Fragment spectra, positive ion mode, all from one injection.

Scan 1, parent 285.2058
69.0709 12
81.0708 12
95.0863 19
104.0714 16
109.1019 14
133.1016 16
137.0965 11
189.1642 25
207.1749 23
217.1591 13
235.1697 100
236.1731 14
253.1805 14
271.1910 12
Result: Best ion formula, uncertain: C16H29O4+. This ion alone may not settle the call. RT = 673 s

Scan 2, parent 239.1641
67.0553 37 C5H7+ (loss of C9H16O3)
69.0709 46 C5H9+ (loss of C9H14O3)
81.0708 68 C6H9+ (loss of C8H14O3)
83.0865 47 C6H11+ (loss of C8H12O3)
93.0707 45 C7H9+ (loss of C7H14O3)
95.0864 94 C7H11+ (loss of C7H12O3)
109.1019 60 C8H13+ (loss of C6H10O3)
119.0862 73 C9H11+ (loss of C5H12O3)
123.0810 38
133.1016 41
137.0965 35 C9H13O+ (loss of C5H10O2)
175.1486 59 C13H19+ (loss of CH2O2 + H2O)
207.1384 39
211.1697 100
Result: Ion formula C14H23O3+; adduct and structure open. (p = 1.00). RT = 664 s

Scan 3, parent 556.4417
57.0710 3
59.0503 8 C3H7O+
87.0451 5 C4H7O2+
89.0606 100 C4H9O2+
95.0864 3
107.0711 4
119.0864 2
133.0865 63
177.1128 19 C8H17O4+
221.1385 3
283.1762 2
327.2016 3
371.2287 25 C16H35O9+ (loss of C12H27N)
520.4180 3
Result: Likely Octaethylene glycol monododecyl ether, CCCCCCCCCCCCOCCOCCOCCOCCOCCOCCOCCOCCO or a close isomer (C28H58O9, [M+NH4]+). Likely class: Organooxygen compounds. (p = 0.72). RT = 664 s.
Chance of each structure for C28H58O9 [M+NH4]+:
- Octaethylene glycol monododecyl ether, CCCCCCCCCCCCOCCOCCOCCOCCOCCOCCOCCOCCO (72%)
- none of these (28%)

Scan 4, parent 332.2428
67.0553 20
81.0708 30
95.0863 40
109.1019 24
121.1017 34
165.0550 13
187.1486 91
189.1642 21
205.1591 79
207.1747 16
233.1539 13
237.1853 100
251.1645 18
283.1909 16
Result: Best ion formula, uncertain: C17H34NO5+. A better scan would help confirm this. RT = 671 s

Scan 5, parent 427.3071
57.0712 73 C4H9+
81.0712 8 C6H9+
89.0610 100
93.0711 15 C7H9+
95.0868 9 C7H11+
121.0660 85 C8H9O+
133.0870 56
147.0816 15 C10H11O+
165.0922 49 C10H13O2+
177.1133 8
209.1184 17 C12H17O3+
233.1916 21 C16H25O+ (loss of C8H18O5)
277.2181 16 C18H29O2+ (loss of C6H14O4)
315.1823 38 C16H27O6+ (loss of C8H16)
Result: [M+H]+ of C24H42O6; best candidate, uncertain: CC(C)(C)CC(C)(C)c1ccc(OCCOCCOCCOCCOCCO)cc1. (p = 0.57). RT = 661 s.
Chance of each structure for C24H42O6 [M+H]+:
- CC(C)(C)CC(C)(C)c1ccc(OCCOCCOCCOCCOCCO)cc1 (57%)
- CCCCCC(C)(C)c1ccc(OCCOCCOCCOCCOCCO)cc1 (3%)
- none of these (40%)

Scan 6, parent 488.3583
57.0710 57 C4H9+ (piece *C(C)(C)C)
87.0450 9 C4H7O2+
89.0606 100
93.0708 11 C7H9+
121.0654 57 C8H9O+
133.0864 62
147.0809 17 C10H11O+
165.0916 44 C10H13O2+
177.1129 17
209.1175 14
233.1907 26 C16H25O+ (piece *CCOc1ccc(C(C)(C)CC(C)(C)C)cc1)
277.2170 35
359.2073 54
471.3330 30 C26H47O7+ (loss of NH3)
Result: [M+NH4]+ of C26H46O7, probably CC(C)(C)CC(C)(C)c1ccc(OCCOCCOCCOCCOCCOCCO)cc1. (p = 0.77). RT = 672 s.
Chance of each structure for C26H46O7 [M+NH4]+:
- CC(C)(C)CC(C)(C)c1ccc(OCCOCCOCCOCCOCCOCCO)cc1 (77%)
- none of these (23%)

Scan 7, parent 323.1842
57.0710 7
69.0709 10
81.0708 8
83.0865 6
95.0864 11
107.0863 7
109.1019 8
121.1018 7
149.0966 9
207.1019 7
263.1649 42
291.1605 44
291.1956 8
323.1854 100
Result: Precursor loses C2H4O2 to 263.1649. Fragments with one fitting formula: 109.1019 C8H13+, 107.0863 C8H11+, 95.0864 C7H11+, 83.0865 C6H11+, 81.0708 C6H9+, 69.0709 C5H9+, 57.0710 C4H9+. Formula candidates: C16H28NaO5+, score 0.18. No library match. RT = 671 s

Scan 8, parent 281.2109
57.0710 25 C4H9+
69.0710 12 C5H9+
81.0709 16 C6H9+
95.0864 18 C7H11+ (loss of C10H18O3)
107.0863 10 C8H11+ (loss of C9H18O3)
109.1019 18 C8H13+ (loss of C9H16O3)
133.1016 10
137.0966 10 C9H13O+ (loss of C8H16O2)
165.0916 15 C10H13O2+ (loss of C7H16O)
207.1386 43 C13H19O2+ (loss of C4H10O)
249.1492 100
249.1856 23 C16H25O2+ (loss of CH4O)
250.1526 13
281.2117 18 C17H29O3+ (precursor)
Result: Ion formula C17H29O3+; adduct and structure open. (p = 0.99). RT = 677 s

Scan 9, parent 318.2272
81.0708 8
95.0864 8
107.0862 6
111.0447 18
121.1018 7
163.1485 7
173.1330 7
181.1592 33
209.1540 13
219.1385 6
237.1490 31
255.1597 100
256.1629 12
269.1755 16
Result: Likely formula C16H28O5 ([M+NH4]+, ion C16H32NO5+). RT = 665 s

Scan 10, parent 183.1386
57.0348 14 C3H5O+ (loss of C8H14O)
57.0712 13 C4H9+ (loss of C7H10O2)
67.0556 37 C5H7+ (loss of C6H12O2)
69.0712 18 C5H9+ (loss of C6H10O2)
81.0712 100 C6H9+ (loss of C5H10O2)
85.0661 17 C5H9O+ (loss of C6H10O)
95.0868 73 C7H11+ (loss of C4H8O2)
109.1024 12 C8H13+ (loss of C3H6O2)
113.9648 17
123.0815 15
123.1179 12 C9H15+ (loss of C2H4O2)
131.9753 12
137.1335 41 C10H17+ (loss of CH2O2)
155.1441 24 C10H19O+ (loss of CO)
Result: Likely formula C11H18O2 ([M+H]+, ion C11H19O2+). (p = 0.82). RT = 658 s

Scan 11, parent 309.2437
57.0713 77 C4H9+
69.0713 78 C5H9+
71.0870 62 C5H11+
81.0713 80 C6H9+
83.0869 53 C6H11+
89.0611 91
95.0869 93 C7H11+
98.9855 100
107.0869 58 C8H11+
109.1025 79 C8H13+
121.1024 64
151.0977 54
277.1822 57
277.2184 99 C18H29O2+ (loss of CH4O)
Result: Ion formula C19H33O3+; adduct and structure open. (p = 1.00). RT = 652 s

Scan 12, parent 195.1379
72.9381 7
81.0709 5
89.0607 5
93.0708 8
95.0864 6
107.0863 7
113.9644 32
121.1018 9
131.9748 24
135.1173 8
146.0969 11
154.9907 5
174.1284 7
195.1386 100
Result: Ion formula C12H19O2+; adduct and structure open. RT = 670 s

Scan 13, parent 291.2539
57.0712 35 C4H9+
59.0505 5 C3H7O+
71.0869 35 C5H11+
83.0868 4 C6H11+
85.1025 30 C6H13+
89.0610 100
95.0867 5 C7H11+ (loss of C9H24O4)
107.0714 6 C4H11O3+ (loss of C12H24O)
107.0866 4
109.1023 5 C8H13+ (loss of C8H22O4)
121.1023 4
133.0869 14
151.0975 22 C6H15O4+ (loss of C10H20)
231.1393 5
Result: Tentatively 2-[2-(2-decoxyethoxy)ethoxy]ethanol, CCCCCCCCCCOCCOCCOCCO or a related isomer (C16H34O4, [M+H]+). (p = 0.67). RT = 656 s.
Chance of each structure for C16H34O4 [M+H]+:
- 2-[2-(2-decoxyethoxy)ethoxy]ethanol, CCCCCCCCCCOCCOCCOCCO (67%)
- 2-[2-(2-decan-2-yloxyethoxy)ethoxy]ethanol, CCCCCCCCC(C)OCCOCCOCCO (7%)
- none of these (26%)

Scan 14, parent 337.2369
57.0710 22 C4H9+
81.0709 27 C6H9+
95.0864 100 C7H11+
107.0863 26 C8H11+
109.1020 27 C8H13+
113.0968 85 C7H13O+
119.0862 24 C9H11+
121.1018 31
133.1017 21
137.0602 23 C8H9O2+
227.1799 23
241.1955 23
287.2008 43
305.2125 31 C19H29O3+ (loss of CH4O)
Result: Likely formula C20H32O4 ([M+H]+, ion C20H33O4+). (p = 0.81). RT = 677 s

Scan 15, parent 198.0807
55.0553 12 C4H7+ (loss of C3H5N5S)
67.0553 15
69.0709 44
79.0552 11
81.0709 36
83.0613 9 C4H7N2+ (loss of C3H5N3S)
83.0865 14
91.0333 12 C2H7N2S+ (loss of C5H5N3)
93.0707 20
95.0864 58
97.1020 10
109.1019 22
121.1018 25
198.0813 100 C7H12N5S+ (precursor)
Result: [M+H]+ of C7H11N5S; best candidate, uncertain: 2-N-cyclopropyl-6-methylsulfanyl-1,3,5-triazine-2,4-diamine, CSc1nc(N)nc(NC2CC2)n1. (p = 0.53). RT = 667 s.
Chance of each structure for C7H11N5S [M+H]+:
- 2-N-cyclopropyl-6-methylsulfanyl-1,3,5-triazine-2,4-diamine, CSc1nc(N)nc(NC2CC2)n1 (53%)
- 6-methylsulfanyl-2-N-prop-2-enyl-1,3,5-triazine-2,4-diamine, C=CCNc1nc(N)nc(SC)n1 (6%)
- none of these (41%)

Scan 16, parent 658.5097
81.0708 3
87.0451 8 C4H7O2+
89.0607 100 C4H9O2+
93.0709 2
95.0864 2
107.0711 4 C4H11O3+
107.0862 2
130.0867 2
131.0708 3
133.0865 67
177.1128 21 C8H17O4+
221.1387 4
283.1761 2
459.2816 16 C20H43O11+ (loss of C13H29N)
Result: Likely formula C33H68O11 ([M+NH4]+, ion C33H72NO11+). (p = 0.76). RT = 677 s.
Chance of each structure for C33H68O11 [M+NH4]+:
- C13-Alcohol-10-ethoxylate, CCCCCCCCCCCCCOCCOCCOCCOCCOCCOCCOCCOCCOCCOCCO (23%)
- CCCCCCCCCCCC(C)OCCOCCOCCOCCOCCOCCOCCOCCOCCOCCO (20%)
- CC(C)CCCCCCCCCCOCCOCCOCCOCCOCCOCCOCCOCCOCCOCCO (5%)
- none of these (52%)

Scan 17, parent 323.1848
57.0713 15 C4H9+
69.0712 10 C5H9+
71.0869 12 C5H11+
81.0712 11 C6H9+
95.0868 19 C7H11+
107.0867 11 C8H11+
109.0660 11 C7H9O+
109.1024 21 C8H13+
121.1023 13
123.0816 9
123.1180 12 C9H15+
209.1548 9 C13H21O2+ (loss of C3H7NaO3)
283.1924 31 C16H27O4+ (loss of HNaO)
323.1857 100 C16H28NaO5+ (precursor)
Result: Likely formula C16H28O5 ([M+Na]+, ion C16H28NaO5+). This ion alone may not settle the call. (p = 0.82). RT = 648 s

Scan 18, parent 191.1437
81.0712 8 C6H9+ (loss of C7H10O)
93.0712 7 C7H9+ (loss of C6H10O)
107.0867 9 C8H11+ (loss of C5H8O)
119.0503 6 C8H7O+ (loss of C5H12)
121.0660 9 C8H9O+ (loss of C5H10)
121.1023 6
131.0866 12 C10H11+ (loss of C3H8O)
135.0816 6
145.1023 9
149.0245 38
150.0278 10
173.0976 7
173.1338 23 C13H17+ (loss of H2O)
191.1444 100 C13H19O+ (precursor)
Result: Ion formula C13H19O+; adduct and structure open. (p = 1.00). RT = 649 s

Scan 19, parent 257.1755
81.0712 12 C6H9+ (loss of C8H16O4)
93.0711 11 C7H9+ (loss of C7H16O4)
95.0868 20 C7H11+ (loss of C7H14O4)
109.1024 15 C8H13+ (loss of C6H12O4)
119.0867 22 C9H11+ (loss of C5H14O4)
133.1022 11
137.0971 14 C9H13O+ (loss of C5H12O3)
175.1494 39 C13H19+ (loss of CH6O4)
193.1602 20 C13H21O+ (loss of CH2O2 + H2O)
200.0776 100
201.0810 14
203.1444 12 C14H19O+ (loss of 3 H2O)
221.1550 16 C14H21O2+ (loss of 2 H2O)
257.1758 50 C14H25O4+ (precursor)
Result: Ion formula C14H25O4+; adduct and structure open. (p = 0.91). RT = 662 s

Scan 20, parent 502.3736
57.0710 22 C4H9+
71.0866 45 C5H11+
85.1022 29 C6H13+
89.0607 100
109.1020 15 C8H13+
121.0655 50 C8H9O+
133.0866 61
165.0917 35 C10H13O2+
177.1129 18
209.1174 16
247.2062 21
291.2328 33
359.2076 40 C18H31O7+ (loss of C9H21N)
485.3509 18 C27H49O7+ (loss of NH3)
Result: Tentatively CCCCCCCCCc1ccc(OCCOCCOCCOCCOCCOCCO)cc1 or a related isomer (C27H48O7, [M+NH4]+). (p = 0.51). RT = 681 s.
Chance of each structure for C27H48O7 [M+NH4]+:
- CCCCCCC(C)(C)c1ccc(OCCOCCOCCOCCOCCOCCO)cc1 (21%)
- CCCCCCCCCc1ccc(OCCOCCOCCOCCOCCOCCO)cc1 (14%)
- none of these (65%)

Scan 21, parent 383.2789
57.0710 71 C4H9+ (piece *C(C)(C)C)
89.0606 72
93.0707 14 C7H9+
95.0863 8 C7H11+
109.1019 7 C8H13+
121.0654 100 C8H9O+
133.0864 29
147.0809 10 C10H11O+
165.0915 48 C10H13O2+
177.1127 7
209.1176 13
233.1905 10
271.1545 58
277.2174 6 C18H29O2+ (piece *CCOCCOc1ccc(C(C)(C)CC(C)(C)C)cc1)
Result: [M+H]+ of C22H38O5, probably Triton X-45(n=4), CC(C)(C)CC(C)(C)c1ccc(OCCOCCOCCOCCO)cc1. (p = 0.76). RT = 667 s.
Chance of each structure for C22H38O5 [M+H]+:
- Triton X-45(n=4), CC(C)(C)CC(C)(C)c1ccc(OCCOCCOCCOCCO)cc1 (76%)
- none of these (24%)

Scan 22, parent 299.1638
57.0713 91 C4H9+
81.0713 72 C6H9+
83.0869 62 C6H11+
95.0868 88 C7H11+
107.0868 59 C8H11+ (loss of C4H17O6P)
109.1024 98 C8H13+ (loss of C4H15O6P)
111.0817 56 C7H11O+ (loss of C5H17O5P)
121.1024 64
123.1180 48 C9H15+ (loss of C3H13O6P)
199.0746 53 C6H16O5P+ (loss of C6H12O)
203.1810 100
249.1861 61
267.1973 81
299.1654 81 C12H28O6P+ (precursor)
Result: Ion formula C12H28O6P+; adduct and structure open. A better scan would help confirm this. (p = 0.90). RT = 655 s

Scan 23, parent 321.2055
69.0709 23 C5H9+
81.0708 41 C6H9+
95.0864 48 C7H11+
107.0863 30 C8H11+
109.1019 41 C8H13+
119.0862 23 C9H11+
121.1017 32
135.1172 22 C10H15+ (loss of C9H14O4)
219.1385 32
247.1699 27
261.1866 25 C17H25O2+ (loss of C2H4O2)
289.1805 69
303.2335 30
321.2068 100 C19H29O4+ (precursor)
Result: Ion formula C19H29O4+; adduct and structure open. (p = 1.00). RT = 675 s

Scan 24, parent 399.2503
55.0554 16 C4H7+
57.0710 86 C4H9+
83.0865 17 C6H11+
89.0607 54 C4H9O2+
93.0708 10 C7H9+
101.0969 23 C6H13O+
121.0655 64 C8H9O+
133.0865 24
165.0916 42 C10H13O2+
199.0737 41 C6H16O5P+
209.1176 11
271.1547 100
299.1628 14 C12H28O6P+ (loss of C6H12O)
383.2806 9
Result: Best ion formula, uncertain: C18H40O7P+. (p = 0.74). RT = 672 s

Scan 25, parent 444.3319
57.0710 63 C4H9+
89.0606 98
93.0708 10 C7H9+
121.0654 79 C8H9O+
133.0864 67
147.0809 14 C10H11O+
165.0915 50 C10H13O2+
177.1126 11
209.1176 19
233.1905 23
277.2170 20
315.1810 100
316.1843 11
427.3064 26
Result: Ion formula C24H46NO6+; adduct and structure open. (p = 1.00). RT = 672 s

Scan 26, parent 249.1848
95.0864 16 C7H11+ (loss of C9H14O2)
107.0862 16 C8H11+ (loss of C8H14O2)
119.0861 13 C9H11+ (loss of C7H14O2)
121.1018 13
133.1016 20
147.1172 18 C11H15+ (loss of C5H10O2)
163.1485 14 C12H19+ (loss of C4H6O2)
189.1278 15
189.1642 15
203.1800 18 C15H23+ (loss of CH2O2)
213.1643 30
217.1228 13
231.1749 26
249.1861 100 C16H25O2+ (precursor)
Result: Ion formula C16H25O2+; adduct and structure open. (p = 1.00). RT = 674 s

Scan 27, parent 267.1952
57.0710 27 C4H9+
69.0709 35 C5H9+ (loss of C11H18O3)
81.0709 51 C6H9+ (loss of C10H18O3)
95.0864 60 C7H11+ (loss of C9H16O3)
98.9850 83
107.0863 28 C8H11+ (loss of C8H16O3)
109.1019 45 C8H13+ (loss of C8H14O3)
119.0862 27 C9H11+ (loss of C7H16O3)
121.1018 30
133.1017 35
189.1643 29 C14H21+ (loss of C2H6O3)
235.1698 72
239.2010 51
267.1964 100 C16H27O3+ (precursor)
Result: Ion formula C16H27O3+; adduct and structure open. A better scan would help confirm this. (p = 0.96). RT = 669 s

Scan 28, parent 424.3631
57.0710 5 C4H9+
69.0710 4 C5H9+
81.0709 4 C6H9+
89.0607 100
95.0865 6 C7H11+
107.0712 5 C4H11O3+
107.0863 4 C8H11+
109.1020 6 C8H13+
121.1019 4
133.0865 63
151.0970 6 C6H15O4+
177.1130 10
195.1231 5
239.1496 62
Result: Tentatively Laureth-5, CCCCCCCCCCCCOCCOCCOCCOCCOCCO or a related isomer (C22H46O6, [M+NH4]+). (p = 0.53). RT = 679 s.
Chance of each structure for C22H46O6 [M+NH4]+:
- Laureth-5, CCCCCCCCCCCCOCCOCCOCCOCCOCCO (53%)
- none of these (47%)

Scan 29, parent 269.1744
69.0709 27 C5H9+
81.0708 36 C6H9+ (loss of C9H16O4)
83.0500 31 C5H7O+ (loss of C10H18O3)
93.0707 27 C7H9+ (loss of C8H16O4)
95.0863 46 C7H11+ (loss of C8H14O4)
107.0862 24 C8H11+ (loss of C7H14O4)
109.1018 22 C8H13+ (loss of C7H12O4)
111.0447 88 C6H7O2+ (loss of C9H18O2)
121.1017 35
163.1485 26
181.1590 100
209.1539 33
237.1489 48
255.1595 69
Result: Ion formula C15H25O4+; adduct and structure open. (p = 1.00). RT = 667 s

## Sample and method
Listed for the study as a whole: Synechococcus, environmental samples
Acquired on: Q Exactive
Run details: material: marine DOM; method: Pos mode, MS2
Title: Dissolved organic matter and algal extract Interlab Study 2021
Keywords: Marine water, Phytoplankton
